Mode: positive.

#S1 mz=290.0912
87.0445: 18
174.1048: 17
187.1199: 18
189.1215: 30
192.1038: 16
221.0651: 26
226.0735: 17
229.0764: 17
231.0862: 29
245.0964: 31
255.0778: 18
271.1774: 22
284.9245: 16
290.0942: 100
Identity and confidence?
Ion formula probably C12H14FN3NaO3+. Another ion of the same compound would help confirm this. Retention 2.3 min.

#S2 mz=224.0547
116.0510: 10
162.0551: 100 "C9H8NO2+ loss of CH2O3"
163.0593: 11
164.0367: 8
165.0352: 4
206.0481: 14
224.0537: 6 "precursor"
Identity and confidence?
Ion C10H10NO5+, likely [M+H]+ of C10H9NO5; structure open. This scan alone may not settle the call. Estimated probability 0.91. Retention 0.8 min.
Chance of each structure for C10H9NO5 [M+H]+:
  0.32 2,3-dihydro-3,5-dihydroxy-2-oxo-3-indoleacetic acid, O=C(O)CC1(O)C(=O)Nc2ccc(O)cc21
  0.03 3-(2-carboxyethanimidoyl)-2-hydroxybenzoic acid, N=C(CC(=O)O)c1cccc(C(=O)O)c1O
  0.65 other

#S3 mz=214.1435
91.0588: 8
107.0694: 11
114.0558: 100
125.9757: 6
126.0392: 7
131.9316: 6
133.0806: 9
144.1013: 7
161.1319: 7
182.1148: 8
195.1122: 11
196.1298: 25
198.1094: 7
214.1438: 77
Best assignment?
Ion formula C11H20NO3+; adduct and structure open. This scan alone may not settle the call. Retention 2.0 min.

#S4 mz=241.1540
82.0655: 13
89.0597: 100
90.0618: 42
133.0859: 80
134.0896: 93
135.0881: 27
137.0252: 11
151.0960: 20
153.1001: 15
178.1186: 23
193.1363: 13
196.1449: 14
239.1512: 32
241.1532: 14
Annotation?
Low-mass fragments fit 133.0859 C6H13O3+, 89.0597 C4H9O2+. Possible markers: 133.0859 (polyethylene glycol unit), 89.0597 (polyethylene glycol unit). No confident formula. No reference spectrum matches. Retention 2.3 min.

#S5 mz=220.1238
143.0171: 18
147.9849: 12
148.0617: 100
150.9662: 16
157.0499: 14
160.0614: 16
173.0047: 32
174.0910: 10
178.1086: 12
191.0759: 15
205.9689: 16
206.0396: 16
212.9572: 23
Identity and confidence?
No confident formula. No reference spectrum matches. Retention 0.9 min.

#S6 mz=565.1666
136.0616: 100 "C5H6N5+"
137.1003: 12
185.0495: 9
188.0859: 8
219.1111: 11
247.0910: 9
265.1843: 11
329.0917: 10
332.0753: 60
386.1182: 7
430.1103: 38
501.0584: 8
510.2581: 14
544.1030: 9
What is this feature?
Ion formula probably C20H26N10O8P+. Estimated probability 0.66. Retention 2.1 min.
Chance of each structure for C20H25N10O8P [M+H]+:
  0.21 dApdA, Nc1ncnc2c1ncn2C1CC(O)C(COP(=O)(O)OC2CC(n3cnc4c(N)ncnc43)OC2CO)O1
  0.11 Nc1ncnc2c1ncn2C1CC(O)C(COP(=O)(O)OC2CC(CO)OC2n2cnc3c(N)ncnc32)O1
  0.09 Cc1cn(C2CC(N=[N+]=[N-])C(COP(=O)(O)OCC3CCC(n4cnc5c(N)ncnc54)O3)O2)c(=O)[nH]c1=O
  0.04 Nc1ncnc2c1ncn2C1CC(O)C(COP(=O)(O)OCC2OC(n3cnc4c(N)ncnc43)CC2O)O1
  0.55 other

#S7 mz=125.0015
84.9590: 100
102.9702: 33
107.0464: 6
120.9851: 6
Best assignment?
Likely inorganic or metal-containing ion. Estimated probability 0.80. Retention 1.4 min.

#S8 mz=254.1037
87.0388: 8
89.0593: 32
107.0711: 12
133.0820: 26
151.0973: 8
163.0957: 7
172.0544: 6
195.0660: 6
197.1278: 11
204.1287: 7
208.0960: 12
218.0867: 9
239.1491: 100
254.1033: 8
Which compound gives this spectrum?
Low-mass fragments fit 163.0957 C7H15O4+, 89.0593 C4H9O2+. Possible markers: 89.0593 (polyethylene glycol unit). No confident formula. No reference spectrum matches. Retention 2.3 min.

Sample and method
Species: Homo sapiens
MS platform: maXis
Study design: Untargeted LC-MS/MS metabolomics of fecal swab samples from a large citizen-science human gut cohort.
Clinical group: unhealthy (not otherwise specified)
Material: feces
Extract: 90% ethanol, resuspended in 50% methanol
Dataset: AmericanGut3K dataset
